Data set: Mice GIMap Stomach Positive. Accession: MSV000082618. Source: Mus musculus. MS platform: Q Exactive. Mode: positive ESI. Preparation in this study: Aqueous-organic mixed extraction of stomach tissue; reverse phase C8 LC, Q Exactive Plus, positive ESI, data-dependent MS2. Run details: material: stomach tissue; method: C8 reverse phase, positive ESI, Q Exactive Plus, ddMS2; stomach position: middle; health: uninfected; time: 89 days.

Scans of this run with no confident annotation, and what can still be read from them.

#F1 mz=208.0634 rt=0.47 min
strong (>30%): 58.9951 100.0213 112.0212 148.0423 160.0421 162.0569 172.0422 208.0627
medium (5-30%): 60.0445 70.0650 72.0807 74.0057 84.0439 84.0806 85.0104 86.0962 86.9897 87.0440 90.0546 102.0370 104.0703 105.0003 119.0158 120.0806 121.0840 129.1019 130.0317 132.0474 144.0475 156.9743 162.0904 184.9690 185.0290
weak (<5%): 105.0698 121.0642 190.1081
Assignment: C7H14NO4S+; most likely C7H13NO4S as [M+H]+. No structure assigned. Class: Carboxylic acids and derivatives.
Peaks:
  58.9951 = C2H3S+
  60.0445 = C2H6NO+
  70.0650 = C4H8N+
  72.0807 = C4H10N+
  74.0057 = C2H4NS+
  84.0439 = C4H6NO+
  84.0806 = C5H10N+
  85.0104 = C4H5S+
  86.0962 = C5H12N+
  86.9897 = C3H3OS+
  87.0440 = C4H7O2+
  90.0546 = C3H8NO2+
  100.0213 = C4H6NS+
  102.0370 = C4H8NS+
  104.0703 = C4H10NO2+
  105.0003 = C3H5O2S+
  112.0212 = C5H6NS+ (loss of C2H8O4)
  119.0158 = C4H7O2S+ (loss of C3H7NO2)
  130.0317 = C5H8NOS+ (loss of C2H6O3)
  132.0474 = C5H10NOS+ (loss of C2H4O3)
  144.0475 = C6H10NOS+ (loss of CH2O2 + H2O)
  148.0423 = C5H10NO2S+ (loss of C2H4O2)
  160.0421 = C6H10NO2S+ (loss of CH4O2)
  162.0569 = C6H12NO2S+ (loss of CH2O2)
  172.0422 = C7H10NO2S+ (loss of 2 H2O)
  208.0627 = precursor

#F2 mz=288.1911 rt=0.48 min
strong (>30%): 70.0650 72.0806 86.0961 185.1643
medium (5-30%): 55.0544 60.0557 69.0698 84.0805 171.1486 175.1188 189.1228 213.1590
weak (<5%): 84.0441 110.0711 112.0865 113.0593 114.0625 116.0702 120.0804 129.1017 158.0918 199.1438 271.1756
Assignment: [M+H]+ of C13H25N3O4; a weak lead is Ile-Val-Gly, CCC(C)C(N)C(=O)NC(C(=O)NCC(=O)O)C(C)C or something close to it. Class: Polypeptides.
Structure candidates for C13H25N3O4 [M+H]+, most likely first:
  Ile-Val-Gly, CCC(C)C(N)C(=O)NC(C(=O)NCC(=O)O)C(C)C, p=0.43
  Val-Ile-Gly, CCC(C)C(NC(=O)C(N)C(C)C)C(=O)NCC(=O)O, p=0.04
  something else, p=0.53
Peaks:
  55.0544 = C4H7+
  69.0698 = C5H9+
  70.0650 = C4H8N+
  72.0806 = C4H10N+
  84.0805 = C5H10N+
  86.0961 = C5H12N+
  112.0865 = C5H10N3+
  116.0702 = C5H10NO2+
  171.1486 = C9H19N2O+
  185.1643 = C10H21N2O+
  189.1228 = C8H17N2O3+ (loss of C5H9NO)
  199.1438 = C10H19N2O2+ (loss of C3H7NO2)
  213.1590 = C11H21N2O2+ (loss of C2H5NO2)

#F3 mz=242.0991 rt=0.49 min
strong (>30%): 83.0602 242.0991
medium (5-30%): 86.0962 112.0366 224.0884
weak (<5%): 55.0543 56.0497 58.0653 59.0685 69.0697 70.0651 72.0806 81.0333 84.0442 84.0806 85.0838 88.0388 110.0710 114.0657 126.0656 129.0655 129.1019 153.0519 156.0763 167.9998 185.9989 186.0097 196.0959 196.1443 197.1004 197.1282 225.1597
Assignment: The ion is C9H17NNaO5+.

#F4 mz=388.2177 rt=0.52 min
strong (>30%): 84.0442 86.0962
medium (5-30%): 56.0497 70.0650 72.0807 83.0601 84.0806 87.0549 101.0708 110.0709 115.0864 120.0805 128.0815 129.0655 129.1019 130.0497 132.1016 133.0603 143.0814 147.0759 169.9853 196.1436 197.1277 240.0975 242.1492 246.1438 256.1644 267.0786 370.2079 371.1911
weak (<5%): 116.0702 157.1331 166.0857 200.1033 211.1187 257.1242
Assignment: [M+H]+ of C16H29N5O6; a weak lead is Gln-Gln-Leu, CC(C)CC(NC(=O)C(CCC(N)=O)NC(=O)C(N)CCC(N)=O)C(=O)O or something close to it. Class: Polypeptides.
Structure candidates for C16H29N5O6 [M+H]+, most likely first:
  Gln-Gln-Leu, CC(C)CC(NC(=O)C(CCC(N)=O)NC(=O)C(N)CCC(N)=O)C(=O)O, p=0.43
  Gln-Gln-Ile, CCC(C)C(NC(=O)C(CCC(N)=O)NC(=O)C(N)CCC(N)=O)C(=O)O, p=0.10
  something else, p=0.47
Peaks:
  56.0497 = C3H6N+
  70.0650 = C4H8N+
  72.0807 = C4H10N+
  83.0601 = C4H7N2+
  84.0442 = C4H6NO+
  84.0806 = C5H10N+
  86.0962 = C5H12N+
  87.0549 = C3H7N2O+
  101.0708 = C4H9N2O+
  110.0709 = C5H8N3+
  115.0864 = C5H11N2O+
  116.0702 = C5H10NO2+
  120.0805 = C8H10N+
  128.0815 = C5H10N3O+
  129.0655 = C5H9N2O2+
  129.1019 = C6H13N2O+
  130.0497 = C5H8NO3+
  132.1016 = C6H14NO2+
  133.0603 = C4H9N2O3+
  143.0814 = C6H11N2O2+
  147.0759 = C5H11N2O3+
  157.1331 = C8H17N2O+
  166.0857 = C9H12NO2+
  196.1436 = C10H18N3O+
  197.1277 = C10H17N2O2+
  200.1033 = C8H14N3O3+
  211.1187 = C9H15N4O2+
  240.0975 = C10H14N3O4+
  242.1492 = C11H20N3O3+
  246.1438 = C10H20N3O4+
  256.1644 = C12H22N3O3+
  257.1242 = C10H17N4O4+
  370.2079 = C16H28N5O5+ (loss of H2O)
  371.1911 = C16H27N4O6+ (loss of NH3)

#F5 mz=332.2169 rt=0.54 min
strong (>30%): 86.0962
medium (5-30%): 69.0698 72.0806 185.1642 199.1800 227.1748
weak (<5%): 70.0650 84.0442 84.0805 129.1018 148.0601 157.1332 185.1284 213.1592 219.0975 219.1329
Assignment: C15H30N3O5+; most likely C15H29N3O5 as [M+H]+. No structure assigned.
Structure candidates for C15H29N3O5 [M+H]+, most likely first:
  Ile-Ile-Ser, CCC(C)C(N)C(=O)NC(C(=O)NC(CO)C(=O)O)C(C)CC, p=0.09
  Ile-Leu-Ser, CCC(C)C(N)C(=O)NC(CC(C)C)C(=O)NC(CO)C(=O)O, p=0.08
  Leu-Ile-Ser, CCC(C)C(NC(=O)C(N)CC(C)C)C(=O)NC(CO)C(=O)O, p=0.07
  Leu-Leu-Ser, CC(C)CC(N)C(=O)NC(CC(C)C)C(=O)NC(CO)C(=O)O, p=0.05
  something else, p=0.71
Peaks:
  69.0698 = C5H9+
  72.0806 = C4H10N+
  84.0805 = C5H10N+
  86.0962 = C5H12N+
  148.0601 = C5H10NO4+
  157.1332 = C8H17N2O+
  185.1642 = C10H21N2O+
  199.1800 = C11H23N2O+
  213.1592 = C11H21N2O2+
  227.1748 = C12H23N2O2+

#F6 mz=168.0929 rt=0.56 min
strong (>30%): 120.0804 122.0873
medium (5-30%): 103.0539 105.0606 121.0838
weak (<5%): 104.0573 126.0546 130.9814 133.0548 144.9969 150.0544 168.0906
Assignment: The ion is C9H12NO2+. What was isolated is the M+2 isotope of that ion.

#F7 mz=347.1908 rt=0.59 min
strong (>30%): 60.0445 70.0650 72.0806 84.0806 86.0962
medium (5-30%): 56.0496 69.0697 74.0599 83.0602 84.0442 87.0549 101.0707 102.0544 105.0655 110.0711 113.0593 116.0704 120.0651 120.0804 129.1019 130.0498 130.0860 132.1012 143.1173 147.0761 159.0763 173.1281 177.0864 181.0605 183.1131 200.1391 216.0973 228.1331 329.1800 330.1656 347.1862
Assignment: [M+H]+ of C14H26N4O6; a weak lead is Leu-Gln-Ser, CC(C)CC(N)C(=O)NC(CCC(N)=O)C(=O)NC(CO)C(=O)O or something close to it.
Peaks:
  56.0496 = C3H6N+
  60.0445 = C2H6NO+
  69.0697 = C5H9+
  70.0650 = C4H8N+
  72.0806 = C4H10N+
  74.0599 = C3H8NO+
  83.0602 = C4H7N2+
  84.0442 = C4H6NO+
  84.0806 = C5H10N+
  86.0962 = C5H12N+
  87.0549 = C3H7N2O+
  101.0707 = C4H9N2O+
  102.0544 = C4H8NO2+
  105.0655 = C3H9N2O2+
  110.0711 = C5H8N3+
  113.0593 = C6H9O2+
  116.0704 = C5H10NO2+
  120.0651 = C4H10NO3+
  120.0804 = C8H10N+
  129.1019 = C6H13N2O+
  130.0498 = C5H8NO3+
  130.0860 = C6H12NO2+
  132.1012 = C6H14NO2+
  143.1173 = C7H15N2O+
  147.0761 = C5H11N2O3+
  159.0763 = C6H11N2O3+
  173.1281 = C8H17N2O2+
  177.0864 = C6H13N2O4+
  181.0605 = C8H9N2O3+
  183.1131 = C9H15N2O2+
  200.1391 = C9H18N3O2+
  216.0973 = C8H14N3O4+
  228.1331 = C10H18N3O3+
  329.1800 = C14H25N4O5+ (loss of H2O)
  330.1656 = C14H24N3O6+ (loss of NH3)

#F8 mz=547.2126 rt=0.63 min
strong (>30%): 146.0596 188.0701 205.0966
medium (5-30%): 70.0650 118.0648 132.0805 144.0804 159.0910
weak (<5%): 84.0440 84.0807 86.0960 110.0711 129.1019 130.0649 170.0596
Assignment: Candidate ion formulas, none certain: C23H35N2O13+, score 0.27. Fragments with one fitting formula: 159.0910 C10H11N2+, 144.0804 C10H10N+, 132.0805 C9H10N+, 118.0648 C8H8N+, 70.0650 C4H8N+.

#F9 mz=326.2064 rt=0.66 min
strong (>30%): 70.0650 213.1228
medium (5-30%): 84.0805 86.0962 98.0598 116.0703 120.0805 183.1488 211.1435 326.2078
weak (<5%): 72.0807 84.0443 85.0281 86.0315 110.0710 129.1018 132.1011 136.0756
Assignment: [M+H]+ of C16H27N3O4; a weak lead is Ile-Pro-Pro, CCC(C)C(N)C(=O)N1CCCC1C(=O)N1CCCC1C(=O)O or something close to it. Class: Polypeptides.
Structure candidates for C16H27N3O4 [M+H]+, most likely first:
  Ile-Pro-Pro, CCC(C)C(N)C(=O)N1CCCC1C(=O)N1CCCC1C(=O)O, p=0.57
  Leu-Pro-Pro, CC(C)CC(N)C(=O)N1CCCC1C(=O)N1CCCC1C(=O)O, p=0.13
  something else, p=0.30
Peaks:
  70.0650 = C4H8N+
  84.0805 = C5H10N+
  85.0281 = C4H5O2+
  86.0962 = C5H12N+
  98.0598 = C5H8NO+
  110.0710 = C5H8N3+
  116.0703 = C5H10NO2+
  120.0805 = C8H10N+
  183.1488 = C10H19N2O+
  211.1435 = C11H19N2O2+
  213.1228 = C10H17N2O3+
  326.2078 = precursor

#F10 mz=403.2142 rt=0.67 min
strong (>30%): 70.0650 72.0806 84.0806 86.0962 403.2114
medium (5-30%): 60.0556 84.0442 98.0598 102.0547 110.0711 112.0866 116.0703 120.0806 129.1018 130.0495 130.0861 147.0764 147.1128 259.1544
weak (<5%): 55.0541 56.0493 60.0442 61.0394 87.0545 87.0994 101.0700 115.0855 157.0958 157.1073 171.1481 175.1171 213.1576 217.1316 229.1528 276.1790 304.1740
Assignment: Fragments with one fitting formula: 147.1128 C6H15N2O2+, 147.0764 C5H11N2O3+, 130.0861 C6H12NO2+, 130.0495 C5H8NO3+, 129.1018 C6H13N2O+, 120.0806 C8H10N+, 116.0703 C5H10NO2+, 112.0866 C5H10N3+, 110.0711 C5H8N3+, 102.0547 C4H8NO2+, 98.0598 C5H8NO+, 86.0962 C5H12N+, 84.0806 C5H10N+, 84.0442 C4H6NO+, 72.0806 C4H10N+, 70.0650 C4H8N+. Commonly read as 86.0962 (leucine or isoleucine immonium), 84.0806 (lysine or pipecolate immonium), 84.0442 (glutamate or glutamine fragment), though other structures fit.

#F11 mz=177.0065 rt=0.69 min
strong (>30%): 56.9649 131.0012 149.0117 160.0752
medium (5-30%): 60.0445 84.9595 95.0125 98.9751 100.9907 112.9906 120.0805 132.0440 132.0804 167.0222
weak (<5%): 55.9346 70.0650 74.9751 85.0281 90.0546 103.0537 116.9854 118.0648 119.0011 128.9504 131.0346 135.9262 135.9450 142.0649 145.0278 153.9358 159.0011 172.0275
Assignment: Likely calcium adduct ion: CaC4H9O5+.

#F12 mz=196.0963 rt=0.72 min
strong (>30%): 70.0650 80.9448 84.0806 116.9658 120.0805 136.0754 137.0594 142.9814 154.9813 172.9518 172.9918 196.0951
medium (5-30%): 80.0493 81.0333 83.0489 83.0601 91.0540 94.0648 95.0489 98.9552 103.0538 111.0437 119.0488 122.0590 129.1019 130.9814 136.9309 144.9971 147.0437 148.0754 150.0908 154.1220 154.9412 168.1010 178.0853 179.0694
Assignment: The ion is C10H14NO3+.
Peaks:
  70.0650 = C4H8N+
  80.0493 = C5H6N+
  81.0333 = C5H5O+
  83.0489 = C5H7O+
  84.0806 = C5H10N+
  91.0540 = C7H7+
  94.0648 = C6H8N+
  95.0489 = C6H7O+
  103.0538 = C8H7+ (loss of C2H7NO3)
  111.0437 = C6H7O2+ (loss of C4H7NO)
  119.0488 = C8H7O+ (loss of C2H7NO2)
  120.0805 = C8H10N+ (loss of C2H4O3)
  122.0590 = C7H8NO+ (loss of C3H6O2)
  136.0754 = C8H10NO+ (loss of C2H4O2)
  137.0594 = C8H9O2+ (loss of C2H5NO)
  147.0437 = C9H7O2+ (loss of CH7NO)
  148.0754 = C9H10NO+ (loss of CH4O2)
  150.0908 = C9H12NO+ (loss of CH2O2)
  168.1010 = C9H14NO2+ (loss of CO)
  178.0853 = C10H12NO2+ (loss of H2O)
  179.0694 = C10H11O3+ (loss of NH3)
  196.0951 = precursor

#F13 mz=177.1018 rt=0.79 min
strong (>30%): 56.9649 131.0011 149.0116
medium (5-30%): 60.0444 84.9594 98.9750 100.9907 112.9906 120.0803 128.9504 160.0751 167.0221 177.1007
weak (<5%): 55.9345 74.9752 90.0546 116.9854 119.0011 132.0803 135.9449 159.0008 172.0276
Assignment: Tentative composition C10H13N2O+. Much of the strong signal is not assigned to this ion.

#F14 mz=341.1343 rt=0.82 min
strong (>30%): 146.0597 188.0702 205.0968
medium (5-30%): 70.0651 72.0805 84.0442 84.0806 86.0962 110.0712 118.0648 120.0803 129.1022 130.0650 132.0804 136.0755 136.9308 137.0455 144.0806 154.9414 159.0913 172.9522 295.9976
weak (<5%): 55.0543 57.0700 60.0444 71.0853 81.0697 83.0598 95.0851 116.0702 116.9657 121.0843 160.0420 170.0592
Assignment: Candidate ion formulas, none certain: C16H17N6O3+, score 0.38; C16H25N2O2S2+, score 0.19. Fragments with one fitting formula: 159.0913 C10H11N2+, 144.0806 C10H10N+, 137.0455 C5H5N4O+, 136.0755 C8H10NO+, 132.0804 C9H10N+, 130.0650 C9H8N+, 129.1022 C6H13N2O+, 120.0803 C8H10N+, 118.0648 C8H8N+, 110.0712 C5H8N3+, 86.0962 C5H12N+, 84.0806 C5H10N+, 84.0442 C4H6NO+, 72.0805 C4H10N+, 70.0651 C4H8N+. Commonly read as 86.0962 (leucine or isoleucine immonium), 84.0806 (lysine or pipecolate immonium), 70.0651 (proline immonium), though other structures fit.

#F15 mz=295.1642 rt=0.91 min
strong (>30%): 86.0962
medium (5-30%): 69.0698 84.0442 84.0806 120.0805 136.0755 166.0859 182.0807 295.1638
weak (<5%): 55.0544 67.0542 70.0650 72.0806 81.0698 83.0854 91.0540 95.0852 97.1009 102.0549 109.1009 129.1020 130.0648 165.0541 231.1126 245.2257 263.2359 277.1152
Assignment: [M+H]+ of C15H22N2O4; a weak lead is H-Leu-Tyr-OH, CC(C)CC(N)C(=O)NC(Cc1ccc(O)cc1)C(=O)O or something close to it. Class: Carboxylic acids and derivatives.
Structure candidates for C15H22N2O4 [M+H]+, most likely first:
  H-Leu-Tyr-OH, CC(C)CC(N)C(=O)NC(Cc1ccc(O)cc1)C(=O)O, p=0.54
  Ile-Tyr, CCC(C)C(N)C(=O)NC(Cc1ccc(O)cc1)C(=O)O, p=0.11
  something else, p=0.35
Peaks:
  69.0698 = C5H9+
  81.0698 = C6H9+
  84.0442 = C4H6NO+
  84.0806 = C5H10N+
  86.0962 = C5H12N+
  95.0852 = C7H11+
  120.0805 = C8H10N+
  130.0648 = C9H8N+
  136.0755 = C8H10NO+
  166.0859 = C9H12NO2+
  182.0807 = C9H12NO3+
  295.1638 = precursor

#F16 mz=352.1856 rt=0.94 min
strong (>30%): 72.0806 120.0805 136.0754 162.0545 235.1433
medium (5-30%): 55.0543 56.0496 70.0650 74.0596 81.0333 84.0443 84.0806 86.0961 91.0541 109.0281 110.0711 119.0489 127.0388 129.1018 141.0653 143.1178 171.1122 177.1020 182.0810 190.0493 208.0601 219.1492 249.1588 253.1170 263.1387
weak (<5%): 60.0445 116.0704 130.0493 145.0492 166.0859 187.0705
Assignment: [M+H]+ of C17H25N3O5; a weak lead is Val-Ala-Tyr, CC(NC(=O)C(N)C(C)C)C(=O)NC(Cc1ccc(O)cc1)C(=O)O or something close to it.
Peaks:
  55.0543 = C4H7+
  56.0496 = C3H6N+
  70.0650 = C4H8N+
  72.0806 = C4H10N+
  74.0596 = C3H8NO+
  81.0333 = C5H5O+
  84.0443 = C4H6NO+
  84.0806 = C5H10N+
  86.0961 = C5H12N+
  91.0541 = C7H7+
  109.0281 = C6H5O2+
  110.0711 = C5H8N3+
  116.0704 = C5H10NO2+
  119.0489 = C8H7O+
  120.0805 = C8H10N+
  127.0388 = C6H7O3+
  129.1018 = C6H13N2O+
  136.0754 = C8H10NO+
  141.0653 = C6H9N2O2+
  143.1178 = C7H15N2O+
  162.0545 = C9H8NO2+
  166.0859 = C9H12NO2+
  171.1122 = C8H15N2O2+
  177.1020 = C10H13N2O+
  182.0810 = C9H12NO3+
  190.0493 = C10H8NO3+
  208.0601 = C10H10NO4+
  219.1492 = C13H19N2O+
  235.1433 = C13H19N2O2+
  249.1588 = C14H21N2O2+
  253.1170 = C12H17N2O4+ (loss of C5H9NO)
  263.1387 = C14H19N2O3+ (loss of C3H7NO2)
